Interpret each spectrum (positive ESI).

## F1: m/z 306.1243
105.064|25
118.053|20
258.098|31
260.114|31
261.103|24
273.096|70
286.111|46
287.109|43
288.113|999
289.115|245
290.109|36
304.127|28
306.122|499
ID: Neutral losses: H2O to 288.113. Formula candidates: C18H16N3O2+ (score 0.47, explains 36%). RT 6.0 min.

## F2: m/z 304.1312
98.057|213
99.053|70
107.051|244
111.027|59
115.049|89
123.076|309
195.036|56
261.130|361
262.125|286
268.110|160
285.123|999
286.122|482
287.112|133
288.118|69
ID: Neutral losses: 2 H2O to 268.110. Fragments with one fitting formula: 115.049 C4H7N2O2+. RT 5.6 min.

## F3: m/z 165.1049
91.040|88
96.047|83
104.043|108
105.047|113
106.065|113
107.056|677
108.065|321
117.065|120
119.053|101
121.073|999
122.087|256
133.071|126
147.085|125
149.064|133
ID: No confident match or formula. RT 5.8 min.

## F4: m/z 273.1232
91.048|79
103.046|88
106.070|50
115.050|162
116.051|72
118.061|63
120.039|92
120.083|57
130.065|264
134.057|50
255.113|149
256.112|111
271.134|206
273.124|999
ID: Neutral losses: H2O to 255.113. Fragments with one fitting formula: 130.065 C9H8N+, 115.050 C4H7N2O2+. Possible markers: 130.065 (indole methylene). RT 6.1 min.

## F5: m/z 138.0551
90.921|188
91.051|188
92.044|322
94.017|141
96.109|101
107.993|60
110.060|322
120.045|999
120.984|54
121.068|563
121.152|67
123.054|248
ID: Ion formula C7H8NO2+; adduct and structure open. Some main peaks are unassigned, so the spectrum may be mixed. RT 5.9 min.

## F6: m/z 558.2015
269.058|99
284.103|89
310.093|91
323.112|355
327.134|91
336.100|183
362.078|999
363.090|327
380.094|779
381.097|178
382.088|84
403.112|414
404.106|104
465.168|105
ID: Best ion formula, uncertain: C28H32NO11+. Confidence 0.58. RT 5.9 min.
Candidates, with the chance of each: 15% COc1cccc2c1C(=O)c1c(O)c3c(c(O)c1C2=O)CC(O)(C(=O)CO)CC3OC1CC(N)C(OC)C(C)O1 as [M+H]+; 6% CNC1CC(OC2CC(O)(C(=O)CO)Cc3c(O)c4c(c(O)c32)C(=O)c2c(OC)cccc2C4=O)OC(C)C1O as [M+H]+; 4% Cleistanthin, COc1cc2c(OC3OCC(OC)C(OC)C3O)c3c(c(-c4ccc5c(c4)OCO5)c2cc1OC)C(=O)OC3 as [M+NH4]+; 75% something else
Annotated peaks: 310.093 C14H16NO7+; 323.112 C16H19O7+; 336.100 C20H16O5+•; 362.078 C21H14O6+•; 403.112 C16H21NO11+•

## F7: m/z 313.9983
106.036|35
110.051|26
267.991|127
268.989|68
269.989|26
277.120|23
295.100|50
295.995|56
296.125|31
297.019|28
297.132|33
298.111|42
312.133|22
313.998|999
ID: Neutral losses: CH2O2 to 267.991. RT 5.8 min.

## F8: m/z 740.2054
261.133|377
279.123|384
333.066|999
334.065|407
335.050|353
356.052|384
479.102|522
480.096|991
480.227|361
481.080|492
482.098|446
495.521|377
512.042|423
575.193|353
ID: Formula candidates: C32H38NO19+ (score 0.25, explains 87%); C36H38NO14S+ (score 0.10, explains 91%). RT 5.6 min.

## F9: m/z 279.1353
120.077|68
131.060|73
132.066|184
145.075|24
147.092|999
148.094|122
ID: [M+H]+ of C14H18N2O4, probably alpha-ribazole, Cc1cc2ncn(C3OC(CO)C(O)C3O)c2cc1C. Confidence 0.81. RT 5.6 min.
Candidates for C14H18N2O4 [M+H]+, with the chance of each: 81% alpha-ribazole, Cc1cc2ncn(C3OC(CO)C(O)C3O)c2cc1C; 19% something else
Annotated peaks: 131.060 C8H7N2+ (loss of C6H12O4); 132.066 C5H10NO3+ (loss of C9H9NO); 147.092 C9H11N2+ (*n1cnc2cc(C)c(C)cc21)

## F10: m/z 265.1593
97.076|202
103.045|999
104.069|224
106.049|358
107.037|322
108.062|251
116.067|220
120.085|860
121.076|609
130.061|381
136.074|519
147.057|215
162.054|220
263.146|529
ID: Fragments with one fitting formula: 106.049 C3H8NO3+. RT 6.0 min.

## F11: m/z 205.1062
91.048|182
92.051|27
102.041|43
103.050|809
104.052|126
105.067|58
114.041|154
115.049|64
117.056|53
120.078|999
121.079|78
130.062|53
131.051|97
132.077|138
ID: Neutral losses: C3H9NO2 to 114.041. RT 5.8 min.

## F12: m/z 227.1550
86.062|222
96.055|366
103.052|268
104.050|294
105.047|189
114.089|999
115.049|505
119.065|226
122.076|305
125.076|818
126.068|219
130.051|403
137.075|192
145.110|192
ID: Fragments with one fitting formula: 104.050 C7H6N+. RT 5.6 min.

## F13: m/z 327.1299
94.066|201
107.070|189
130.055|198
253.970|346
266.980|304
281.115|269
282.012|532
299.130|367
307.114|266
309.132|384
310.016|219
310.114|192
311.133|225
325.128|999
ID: Fragments with one fitting formula: 107.070 C4H11O3+, 94.066 C6H8N+. RT 5.8 min.

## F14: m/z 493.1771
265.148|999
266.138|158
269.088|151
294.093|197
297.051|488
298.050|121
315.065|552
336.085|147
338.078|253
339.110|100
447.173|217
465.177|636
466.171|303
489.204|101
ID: Formula candidates: C25H34ClN2O2S2+ (score 0.10, explains 87%). RT 6.1 min.

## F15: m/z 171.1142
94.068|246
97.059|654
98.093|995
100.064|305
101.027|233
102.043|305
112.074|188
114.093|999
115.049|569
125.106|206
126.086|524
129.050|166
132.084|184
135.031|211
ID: Ion C8H15N2O2+, likely [M+H]+ of C8H14N2O2; structure open. Some main peaks are unassigned, so the spectrum may be mixed. RT 5.4 min.

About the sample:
Organism: Bacillus velezensis
Acquired on: micrOTOF-Q II
Preparation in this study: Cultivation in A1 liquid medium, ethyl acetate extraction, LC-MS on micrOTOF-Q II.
Run details: extract: ethyl acetate; material: culture extract; medium: A1 liquid medium
Dataset: Dataset Creation from GNPS Molcular Networking - LOTE03
MassIVE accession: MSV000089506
